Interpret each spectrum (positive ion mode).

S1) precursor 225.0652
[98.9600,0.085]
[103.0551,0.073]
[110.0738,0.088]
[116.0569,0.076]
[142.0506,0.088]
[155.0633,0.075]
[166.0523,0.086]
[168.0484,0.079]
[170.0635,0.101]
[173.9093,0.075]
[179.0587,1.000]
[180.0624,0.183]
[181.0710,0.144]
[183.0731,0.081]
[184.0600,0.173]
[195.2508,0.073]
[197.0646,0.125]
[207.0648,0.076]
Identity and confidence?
Likely formula C13H8N2O2 ([M+H]+, ion C13H9N2O2+). It comes off at 2.8 min.

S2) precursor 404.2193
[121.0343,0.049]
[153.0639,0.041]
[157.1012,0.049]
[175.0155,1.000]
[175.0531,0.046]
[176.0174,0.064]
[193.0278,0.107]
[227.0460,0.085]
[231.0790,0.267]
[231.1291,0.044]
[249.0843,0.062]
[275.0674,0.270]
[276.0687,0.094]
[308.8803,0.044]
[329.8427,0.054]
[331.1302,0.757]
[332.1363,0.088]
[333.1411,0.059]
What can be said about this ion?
Tentative composition C19H35NO6P+. Confidence 0.64. It comes off at 5.5 min.
Possible structures for C19H31O6P [M+NH4]+ (probability): CC(C)(C)c1ccc(OP2(=O)OCC(CO)(CO)CO2)c(C(C)(C)C)c1 (in silico), p=0.16; not listed, p=0.84

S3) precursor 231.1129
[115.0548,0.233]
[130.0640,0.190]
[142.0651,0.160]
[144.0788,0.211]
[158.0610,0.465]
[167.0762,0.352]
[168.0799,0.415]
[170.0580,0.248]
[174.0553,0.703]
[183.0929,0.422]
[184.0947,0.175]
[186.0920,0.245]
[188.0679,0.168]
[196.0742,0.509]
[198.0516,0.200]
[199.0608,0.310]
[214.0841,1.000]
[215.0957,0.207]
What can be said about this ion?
The ion is C13H15N2O2+. This scan alone may not settle the call. It comes off at 2.8 min.

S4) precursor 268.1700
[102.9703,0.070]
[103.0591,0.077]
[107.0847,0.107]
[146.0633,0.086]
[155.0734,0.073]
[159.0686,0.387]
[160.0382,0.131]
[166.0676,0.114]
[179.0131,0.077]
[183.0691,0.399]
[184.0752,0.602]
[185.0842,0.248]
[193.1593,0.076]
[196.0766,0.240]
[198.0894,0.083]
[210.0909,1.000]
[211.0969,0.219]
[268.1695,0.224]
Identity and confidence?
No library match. No confident formula. By mass alone: 107.0847 C8H11+. It comes off at 5.7 min.

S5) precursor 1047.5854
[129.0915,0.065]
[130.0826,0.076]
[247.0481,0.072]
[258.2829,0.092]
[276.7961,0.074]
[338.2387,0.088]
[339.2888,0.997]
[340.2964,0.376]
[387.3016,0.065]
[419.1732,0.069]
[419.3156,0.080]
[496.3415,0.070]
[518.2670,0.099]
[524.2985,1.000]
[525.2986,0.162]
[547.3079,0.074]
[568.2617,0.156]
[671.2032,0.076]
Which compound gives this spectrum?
Tentative composition C48H93N2O18P2+. This ion alone may not settle the call. Confidence 0.85. It comes off at 6.2 min.

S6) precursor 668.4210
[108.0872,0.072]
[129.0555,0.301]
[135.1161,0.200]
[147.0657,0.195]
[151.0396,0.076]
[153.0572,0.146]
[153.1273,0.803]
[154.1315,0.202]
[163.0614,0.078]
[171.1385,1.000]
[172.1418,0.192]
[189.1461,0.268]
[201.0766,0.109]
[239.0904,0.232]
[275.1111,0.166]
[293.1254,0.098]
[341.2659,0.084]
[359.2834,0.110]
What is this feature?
[M+NH4]+ of C32H58O13; a weak lead is Rha-Rha-C10-C10, CCCCCCCC(CC(=O)O)OC(=O)CC(CCCCCCC)OC1OC(C)C(O)C(O)C1OC1OC(C)C(O)C(O)C1O or something close to it. Confidence 0.52. It comes off at 6.3 min.
Possible structures for C32H58O13 [M+NH4]+ (probability): Rha-Rha-C10-C10, CCCCCCCC(CC(=O)O)OC(=O)CC(CCCCCCC)OC1OC(C)C(O)C(O)C1OC1OC(C)C(O)C(O)C1O, p=0.35; CCCCCCCC(CC(=O)O)OC(=O)CC(CCCCCCC)OC1OC(C)C(O)C(OC2OC(C)C(O)C(O)C2O)C1O, p=0.09; not listed, p=0.56

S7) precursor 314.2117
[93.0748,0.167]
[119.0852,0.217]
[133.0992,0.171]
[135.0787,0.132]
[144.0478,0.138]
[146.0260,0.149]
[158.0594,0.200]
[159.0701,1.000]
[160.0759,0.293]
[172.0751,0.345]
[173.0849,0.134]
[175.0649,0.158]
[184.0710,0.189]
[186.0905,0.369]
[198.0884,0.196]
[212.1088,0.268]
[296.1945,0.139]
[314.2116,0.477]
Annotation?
Likely formula C20H27NO2 ([M+H]+, ion C20H28NO2+). Much of the strong signal is not assigned to this ion. It comes off at 6.2 min.

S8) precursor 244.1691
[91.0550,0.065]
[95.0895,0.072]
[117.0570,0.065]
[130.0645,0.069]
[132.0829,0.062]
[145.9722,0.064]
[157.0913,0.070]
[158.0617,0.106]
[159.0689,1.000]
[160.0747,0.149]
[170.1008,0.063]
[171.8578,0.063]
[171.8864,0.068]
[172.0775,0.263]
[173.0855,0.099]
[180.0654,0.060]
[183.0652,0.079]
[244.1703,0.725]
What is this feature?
Main product ions: 130.0645 C9H8N+, 91.0550 C7H7+. The ion is C16H22NO+. It comes off at 4.8 min.

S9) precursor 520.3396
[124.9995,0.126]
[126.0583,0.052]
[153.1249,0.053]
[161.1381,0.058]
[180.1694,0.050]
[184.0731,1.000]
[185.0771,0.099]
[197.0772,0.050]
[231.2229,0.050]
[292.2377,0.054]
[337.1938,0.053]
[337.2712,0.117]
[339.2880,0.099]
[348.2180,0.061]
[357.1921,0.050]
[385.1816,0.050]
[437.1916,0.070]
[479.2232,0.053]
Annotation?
Tentatively the lipid LPC 18:2 (C26H50NO7P, [M+H]+). Confidence 0.58. It comes off at 5.8 min.

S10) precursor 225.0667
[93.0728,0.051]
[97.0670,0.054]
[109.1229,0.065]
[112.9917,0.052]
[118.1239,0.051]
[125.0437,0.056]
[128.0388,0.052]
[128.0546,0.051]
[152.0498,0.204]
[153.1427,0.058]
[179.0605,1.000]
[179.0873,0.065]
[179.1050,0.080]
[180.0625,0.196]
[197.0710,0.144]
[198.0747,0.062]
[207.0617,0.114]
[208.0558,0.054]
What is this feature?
[M+H]+ of C13H8N2O2; best candidate, uncertain: phenazine-1-carboxylic acid, O=C(O)c1cccc2nc3ccccc3nc12. Confidence 0.57. It comes off at 3.3 min.
Possible structures for C13H8N2O2 [M+H]+ (probability): phenazine-1-carboxylic acid, O=C(O)c1cccc2nc3ccccc3nc12, p=0.57; not listed, p=0.43

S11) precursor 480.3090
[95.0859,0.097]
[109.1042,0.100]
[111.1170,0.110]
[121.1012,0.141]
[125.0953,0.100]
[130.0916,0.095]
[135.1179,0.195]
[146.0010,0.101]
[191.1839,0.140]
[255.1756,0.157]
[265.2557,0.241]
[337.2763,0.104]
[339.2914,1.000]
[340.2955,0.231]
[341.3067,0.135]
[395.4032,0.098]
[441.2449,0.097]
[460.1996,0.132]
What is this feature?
The ion is C23H47NO7P+. This scan alone may not settle the call. It comes off at 6.1 min.

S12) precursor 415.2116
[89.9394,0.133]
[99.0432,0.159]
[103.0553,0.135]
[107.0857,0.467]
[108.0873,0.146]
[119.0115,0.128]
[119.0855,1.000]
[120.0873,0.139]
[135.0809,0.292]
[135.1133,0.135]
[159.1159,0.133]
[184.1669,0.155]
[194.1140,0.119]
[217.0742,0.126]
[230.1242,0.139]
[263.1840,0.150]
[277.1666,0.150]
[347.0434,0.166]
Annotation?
Likely formula C24H30O6 ([M+H]+, ion C24H31O6+). It comes off at 4.8 min.

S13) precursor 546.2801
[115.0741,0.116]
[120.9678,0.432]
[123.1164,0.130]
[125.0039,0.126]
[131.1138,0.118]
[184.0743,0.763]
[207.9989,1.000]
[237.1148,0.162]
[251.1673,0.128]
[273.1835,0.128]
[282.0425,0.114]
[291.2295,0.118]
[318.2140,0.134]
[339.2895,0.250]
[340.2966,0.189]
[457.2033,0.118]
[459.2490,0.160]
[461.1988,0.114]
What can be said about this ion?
Likely the lipid LPS 18:1 (C24H46NO9P, [M+Na]+). This scan alone may not settle the call. Confidence 0.73. It comes off at 6.2 min.

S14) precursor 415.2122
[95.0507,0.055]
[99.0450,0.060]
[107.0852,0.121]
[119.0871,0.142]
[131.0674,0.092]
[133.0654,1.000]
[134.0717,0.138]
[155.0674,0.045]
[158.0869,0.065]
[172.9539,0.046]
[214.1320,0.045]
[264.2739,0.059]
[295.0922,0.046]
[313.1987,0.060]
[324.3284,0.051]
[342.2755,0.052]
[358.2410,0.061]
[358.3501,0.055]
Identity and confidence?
Tentative composition C24H31O6+. Confidence 0.58. It comes off at 6.1 min.

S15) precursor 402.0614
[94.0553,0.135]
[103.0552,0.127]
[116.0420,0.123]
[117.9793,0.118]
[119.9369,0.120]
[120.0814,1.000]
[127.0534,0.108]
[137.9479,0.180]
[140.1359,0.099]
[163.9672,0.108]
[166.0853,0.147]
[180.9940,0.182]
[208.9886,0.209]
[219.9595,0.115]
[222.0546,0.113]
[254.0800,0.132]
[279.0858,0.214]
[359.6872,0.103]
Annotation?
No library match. No confident formula. By mass alone: 127.0534 C10H7+, 120.0814 C8H10N+. Often a marker: 120.0814 (phenylalanine immonium); isomers are possible. It comes off at 3.4 min.

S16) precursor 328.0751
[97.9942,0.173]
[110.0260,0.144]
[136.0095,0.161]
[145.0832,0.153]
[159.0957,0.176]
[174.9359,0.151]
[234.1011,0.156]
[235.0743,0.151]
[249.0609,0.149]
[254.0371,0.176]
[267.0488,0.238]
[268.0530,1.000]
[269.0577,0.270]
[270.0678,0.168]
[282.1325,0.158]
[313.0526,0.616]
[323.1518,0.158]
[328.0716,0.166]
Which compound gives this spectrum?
Tentative composition C16H14N3O3S+. It comes off at 3.2 min.

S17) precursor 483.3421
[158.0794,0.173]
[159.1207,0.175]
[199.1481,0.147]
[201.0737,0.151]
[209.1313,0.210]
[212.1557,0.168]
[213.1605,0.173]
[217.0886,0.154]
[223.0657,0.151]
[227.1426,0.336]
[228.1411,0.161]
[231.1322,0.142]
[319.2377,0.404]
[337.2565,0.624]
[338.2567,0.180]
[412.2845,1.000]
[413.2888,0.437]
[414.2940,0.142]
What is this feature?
Fragment formulas: 412.2845 C26H38NO3+, 337.2565 C17H37O6+. [M+NH4]+ of C26H43NO6; best candidate, uncertain: glycocholic acid, CC(CCC(=O)NCC(=O)O)C1CCC2C3C(O)CC4CC(O)CCC4(C)C3CC(O)C12C. Likely class: Steroids and steroid derivatives. Confidence 0.61. It comes off at 4.3 min.
Possible structures for C26H43NO6 [M+NH4]+ (probability): glycocholic acid, CC(CCC(=O)NCC(=O)O)C1CCC2C3C(O)CC4CC(O)CCC4(C)C3CC(O)C12C, p=0.61; CC(CCC(=O)NCC(=O)O)C1CCC2C3CC(O)C4CC(O)CCC4(C)C3CC(O)C12C, p=0.04; CC(CCC(=O)NCC(=O)O)C1CCC2C3CC(O)C4C(O)CCCC4(C)C3CC(O)C12C, p=0.04; not listed, p=0.31

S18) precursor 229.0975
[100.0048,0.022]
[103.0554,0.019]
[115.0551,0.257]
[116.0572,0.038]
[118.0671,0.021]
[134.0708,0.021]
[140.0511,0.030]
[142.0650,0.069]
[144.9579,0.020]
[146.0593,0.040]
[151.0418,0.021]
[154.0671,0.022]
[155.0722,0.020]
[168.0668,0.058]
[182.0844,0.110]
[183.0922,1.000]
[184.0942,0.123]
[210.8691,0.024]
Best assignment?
Fragment formulas: 183.0922 C12H11N2+, 115.0551 C9H7+. Likely CC1=NC(C(=O)O)Cc2c1[nH]c1ccccc21 (C13H12N2O2, [M+H]+). Confidence 0.70. It comes off at 2.9 min.
Possible structures for C13H12N2O2 [M+H]+ (probability): CC1=NC(C(=O)O)Cc2c1[nH]c1ccccc21, p=0.70; not listed, p=0.30

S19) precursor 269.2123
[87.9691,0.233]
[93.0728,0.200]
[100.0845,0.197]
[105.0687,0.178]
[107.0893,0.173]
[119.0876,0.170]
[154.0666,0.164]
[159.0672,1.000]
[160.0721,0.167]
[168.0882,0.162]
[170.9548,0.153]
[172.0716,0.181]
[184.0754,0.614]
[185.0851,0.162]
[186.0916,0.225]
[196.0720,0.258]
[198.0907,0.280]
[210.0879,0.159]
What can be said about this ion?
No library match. No confident formula. It comes off at 5.0 min.

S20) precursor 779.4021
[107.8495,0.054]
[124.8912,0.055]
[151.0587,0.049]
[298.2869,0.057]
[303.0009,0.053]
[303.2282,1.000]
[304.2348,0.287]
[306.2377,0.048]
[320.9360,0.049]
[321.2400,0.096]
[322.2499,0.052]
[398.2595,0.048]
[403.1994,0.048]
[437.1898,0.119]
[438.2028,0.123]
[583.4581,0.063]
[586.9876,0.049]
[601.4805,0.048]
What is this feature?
Tentative composition C45H55N4O8+. This ion alone may not settle the call. Confidence 0.56. It comes off at 5.4 min.

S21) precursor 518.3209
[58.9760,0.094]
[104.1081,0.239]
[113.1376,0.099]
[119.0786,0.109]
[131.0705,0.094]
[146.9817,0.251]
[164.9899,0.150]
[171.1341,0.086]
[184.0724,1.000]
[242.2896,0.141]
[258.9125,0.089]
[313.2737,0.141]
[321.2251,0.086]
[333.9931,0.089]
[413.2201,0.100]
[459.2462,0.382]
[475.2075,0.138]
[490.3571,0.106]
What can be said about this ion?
Tentative composition C24H50NNaO7P+. Likely class: Glycerophospholipids. Confidence 0.60. It comes off at 6.2 min.

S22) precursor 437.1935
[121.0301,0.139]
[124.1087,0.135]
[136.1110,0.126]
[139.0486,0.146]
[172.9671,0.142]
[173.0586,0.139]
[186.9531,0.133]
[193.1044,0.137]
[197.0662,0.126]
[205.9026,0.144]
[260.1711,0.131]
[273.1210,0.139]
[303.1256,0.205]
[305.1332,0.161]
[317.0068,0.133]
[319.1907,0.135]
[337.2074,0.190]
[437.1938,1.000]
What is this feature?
Tentative composition C24H30NaO6+. This scan alone may not settle the call. Much of the strong signal is not assigned to this ion. It comes off at 5.1 min.

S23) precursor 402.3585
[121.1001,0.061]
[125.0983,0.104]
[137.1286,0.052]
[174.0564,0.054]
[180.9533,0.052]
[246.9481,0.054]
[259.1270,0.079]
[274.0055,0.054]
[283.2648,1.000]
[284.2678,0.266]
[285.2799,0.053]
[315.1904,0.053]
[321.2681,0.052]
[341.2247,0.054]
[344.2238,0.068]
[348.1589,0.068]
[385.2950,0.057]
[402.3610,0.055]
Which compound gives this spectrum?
Tentative composition C23H48NO4+. This scan alone may not settle the call. It comes off at 6.5 min.

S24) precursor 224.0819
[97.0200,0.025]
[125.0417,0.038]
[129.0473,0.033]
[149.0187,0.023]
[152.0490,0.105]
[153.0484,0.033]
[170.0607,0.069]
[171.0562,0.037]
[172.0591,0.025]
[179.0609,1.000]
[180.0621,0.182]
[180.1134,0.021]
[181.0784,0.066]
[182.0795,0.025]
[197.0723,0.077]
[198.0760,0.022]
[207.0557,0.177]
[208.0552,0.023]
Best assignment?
Likely formula C13H9N3O ([M+H]+, ion C13H10N3O+). This scan alone may not settle the call. Confidence 0.92. It comes off at 4.0 min.
Possible structures for C13H9N3O [M+H]+ (probability): phenazine-1-carboxamide, NC(=O)c1cccc2nc3ccccc3nc12, p=0.38; not listed, p=0.62

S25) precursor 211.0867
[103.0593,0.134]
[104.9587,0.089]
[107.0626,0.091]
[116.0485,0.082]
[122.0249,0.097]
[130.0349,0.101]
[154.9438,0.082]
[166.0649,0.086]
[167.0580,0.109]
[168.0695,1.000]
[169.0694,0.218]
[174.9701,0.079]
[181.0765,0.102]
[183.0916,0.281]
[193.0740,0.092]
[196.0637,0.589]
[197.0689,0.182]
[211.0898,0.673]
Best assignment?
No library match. No confident formula. Mass differences fit CO to 183.0916, CH2O to 181.0765. It comes off at 1.0 min.

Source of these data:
Source given for the study: Pseudomonas aeruginosa group
Mass spectrometer: maXis
Material: sputum culture in artificial CF medium
Setting: pH 8
Health: cystic fibrosis
Title: WinCF pH Experiments
Repository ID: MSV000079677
